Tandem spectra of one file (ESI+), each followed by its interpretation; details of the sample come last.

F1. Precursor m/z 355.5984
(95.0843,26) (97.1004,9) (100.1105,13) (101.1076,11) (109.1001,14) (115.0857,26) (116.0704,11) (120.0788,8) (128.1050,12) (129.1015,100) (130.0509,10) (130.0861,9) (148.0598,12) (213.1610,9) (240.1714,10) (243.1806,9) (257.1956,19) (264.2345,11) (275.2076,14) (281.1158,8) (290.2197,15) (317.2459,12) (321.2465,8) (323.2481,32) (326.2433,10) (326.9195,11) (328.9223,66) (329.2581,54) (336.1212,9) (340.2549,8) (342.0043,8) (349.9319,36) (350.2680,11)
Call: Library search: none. No formula scored well. By mass alone: 116.0704 C5H10NO2+, 115.0857 C5H11N2O+, 101.1076 C5H13N2+, 100.1105 C6H14N+, 97.1004 C7H13+. It comes off at 366 s.

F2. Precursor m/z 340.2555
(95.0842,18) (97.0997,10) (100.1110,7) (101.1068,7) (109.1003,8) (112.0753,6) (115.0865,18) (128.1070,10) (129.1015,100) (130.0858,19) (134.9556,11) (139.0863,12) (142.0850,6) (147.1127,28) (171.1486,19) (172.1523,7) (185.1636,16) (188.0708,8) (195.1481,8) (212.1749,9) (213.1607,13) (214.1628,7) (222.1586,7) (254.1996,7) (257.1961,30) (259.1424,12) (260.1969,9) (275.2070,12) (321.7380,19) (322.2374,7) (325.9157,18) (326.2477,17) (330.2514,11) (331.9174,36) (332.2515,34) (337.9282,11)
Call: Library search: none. No formula scored well. By mass alone: 115.0865 C5H11N2O+, 101.1068 C5H13N2+, 100.1110 C6H14N+, 97.0997 C7H13+. It comes off at 367 s.

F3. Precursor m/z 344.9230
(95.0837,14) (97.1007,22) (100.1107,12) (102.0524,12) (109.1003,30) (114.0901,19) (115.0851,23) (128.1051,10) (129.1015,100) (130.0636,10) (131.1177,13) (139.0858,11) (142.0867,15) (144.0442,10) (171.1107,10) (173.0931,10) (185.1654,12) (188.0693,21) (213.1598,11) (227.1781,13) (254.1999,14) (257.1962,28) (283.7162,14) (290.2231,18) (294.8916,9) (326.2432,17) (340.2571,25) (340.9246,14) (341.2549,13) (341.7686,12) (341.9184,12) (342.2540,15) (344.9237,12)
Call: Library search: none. No formula scored well. By mass alone: 115.0851 C5H11N2O+, 100.1107 C6H14N+, 97.1007 C7H13+. It comes off at 368 s.

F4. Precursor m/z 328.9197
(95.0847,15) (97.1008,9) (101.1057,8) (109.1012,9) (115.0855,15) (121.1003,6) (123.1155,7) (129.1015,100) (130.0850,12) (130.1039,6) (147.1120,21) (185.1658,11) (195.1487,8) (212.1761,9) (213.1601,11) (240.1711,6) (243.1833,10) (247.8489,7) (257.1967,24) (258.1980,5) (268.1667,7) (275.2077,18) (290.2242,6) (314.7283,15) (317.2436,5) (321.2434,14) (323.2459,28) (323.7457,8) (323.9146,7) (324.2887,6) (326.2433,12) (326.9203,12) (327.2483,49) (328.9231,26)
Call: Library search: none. No formula scored well. By mass alone: 115.0855 C5H11N2O+, 109.1012 C8H13+, 101.1057 C5H13N2+, 97.1008 C7H13+. It comes off at 371 s.

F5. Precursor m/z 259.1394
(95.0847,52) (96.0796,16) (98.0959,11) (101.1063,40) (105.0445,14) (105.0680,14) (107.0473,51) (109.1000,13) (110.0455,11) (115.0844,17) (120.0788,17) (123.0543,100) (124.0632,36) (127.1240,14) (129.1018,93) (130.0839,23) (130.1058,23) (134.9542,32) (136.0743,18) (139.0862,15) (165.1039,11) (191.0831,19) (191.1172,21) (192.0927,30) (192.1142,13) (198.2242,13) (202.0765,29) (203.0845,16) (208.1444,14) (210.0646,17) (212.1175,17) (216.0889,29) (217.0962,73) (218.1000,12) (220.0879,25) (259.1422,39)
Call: [M+H]+ of C15H18N2O2; best candidate, uncertain: lumizinone A, CC(C)Cc1ncc(Cc2ccc(O)cc2)[nH]c1=O. This scan alone may not settle the call. Confidence 0.67. It comes off at 372 s.
Chance of each structure for C15H18N2O2 [M+H]+: lumizinone A, CC(C)Cc1ncc(Cc2ccc(O)cc2)[nH]c1=O: 0.67; something else: 0.33
Assigned peaks: 95.0847: C7H11+ loss of C8H8N2O2; 96.0796: C6H10N+ loss of C9H9NO2; 98.0959: C6H12N+ loss of C9H7NO2; 101.1063: C5H13N2+ loss of C10H6O2; 105.0445: C6H5N2+ loss of C9H14O2; 105.0680: C8H9+ loss of C7H10N2O2; 107.0473: C7H7O+ loss of C8H12N2O; 109.1000: C8H13+ loss of C7H6N2O2; 115.0844: C5H11N2O+ loss of C10H8O; 120.0788: C8H10N+ loss of C7H9NO2; 123.0543: C6H7N2O+ loss of C9H12O; 127.1240: C7H15N2+ loss of C8H4O2; 130.0839: C6H12NO2+ loss of C9H7N; 136.0743: C8H10NO+ loss of C7H9NO; 139.0862: C7H11N2O+ loss of C8H8O; 191.1172: C11H15N2O+ loss of C4H4O; 217.0962: C12H13N2O2+ loss of C3H6; 259.1422: C15H19N2O2+ (precursor)

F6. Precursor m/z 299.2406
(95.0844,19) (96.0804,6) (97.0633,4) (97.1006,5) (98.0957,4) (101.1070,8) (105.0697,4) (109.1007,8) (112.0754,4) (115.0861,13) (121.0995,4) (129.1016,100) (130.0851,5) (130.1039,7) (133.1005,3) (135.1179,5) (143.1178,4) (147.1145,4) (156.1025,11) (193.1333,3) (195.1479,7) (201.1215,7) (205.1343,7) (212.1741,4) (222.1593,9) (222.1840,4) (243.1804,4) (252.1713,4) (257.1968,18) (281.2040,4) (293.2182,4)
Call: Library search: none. Tentative formulas, best first: C15H31N4O2+ (score 0.10, explains 84%). By mass alone: 115.0861 C5H11N2O+, 101.1070 C5H13N2+, 97.1006 C7H13+. It comes off at 372 s.

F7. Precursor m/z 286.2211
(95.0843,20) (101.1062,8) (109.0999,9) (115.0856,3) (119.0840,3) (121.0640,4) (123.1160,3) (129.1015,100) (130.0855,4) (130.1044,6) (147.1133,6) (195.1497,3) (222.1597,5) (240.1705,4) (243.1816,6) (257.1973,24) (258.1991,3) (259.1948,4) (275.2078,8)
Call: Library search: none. Tentative formulas, best first: C13H28N5O2+ (score 0.11, explains 84%). By mass alone: 101.1062 C5H13N2+. It comes off at 373 s.

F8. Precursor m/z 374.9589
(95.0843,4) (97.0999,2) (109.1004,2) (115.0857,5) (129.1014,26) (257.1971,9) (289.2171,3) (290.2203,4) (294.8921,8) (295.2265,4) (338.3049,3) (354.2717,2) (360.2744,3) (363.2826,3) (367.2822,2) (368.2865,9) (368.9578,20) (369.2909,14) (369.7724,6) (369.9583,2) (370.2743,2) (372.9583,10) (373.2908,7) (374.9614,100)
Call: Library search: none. No formula scored well. By mass alone: 115.0857 C5H11N2O+, 97.0999 C7H13+. It comes off at 374 s.

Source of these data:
Source: Photorhabdus or Xenorhabdus
MS platform: impact
Preparation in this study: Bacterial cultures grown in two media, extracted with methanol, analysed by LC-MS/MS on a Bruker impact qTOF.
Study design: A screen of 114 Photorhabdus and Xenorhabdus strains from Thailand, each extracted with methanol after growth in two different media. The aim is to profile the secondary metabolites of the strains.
Extract: methanol
Method: Bruker impact qTOF LC-MS/MS
Material: bacterial culture extract
Project: PhotoXeno Thai screen
